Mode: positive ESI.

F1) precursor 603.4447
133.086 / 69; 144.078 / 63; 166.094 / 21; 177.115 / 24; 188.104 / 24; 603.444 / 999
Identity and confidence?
C31H64NaO9+; most likely C31H64O9 as [M+Na]+. No structure assigned. This scan alone may not settle the call. Retention 9.8 min.
Candidates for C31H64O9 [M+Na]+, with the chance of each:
- 0.12 CCCCCCCCCCCCCOCCOCCOCCOCCOCCOCCOCCOCCOCC
- 0.04 CCCCCCCCCCCCCCCOCCOCCOCCOCCOCCOCCOCCOCCO
- 0.03 CCCCCCCCCCCCOCC(C)OCC(C)OCC(C)OCCOCCOCCOCCOCCO
- 0.81 none of these

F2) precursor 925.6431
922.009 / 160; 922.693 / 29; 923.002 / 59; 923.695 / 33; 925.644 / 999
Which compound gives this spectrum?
Tentative composition C46H94NaO16+. This ion alone may not settle the call. Retention 10.1 min.

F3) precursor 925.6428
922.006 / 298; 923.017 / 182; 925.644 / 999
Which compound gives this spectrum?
Tentative composition C46H94NaO16+. This ion alone may not settle the call. Retention 10.1 min.

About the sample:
Organism listed for the study: Homo sapiens
MS platform: maXis
Material: child mattress dust
Health: asthma
Title: Mattress Dust
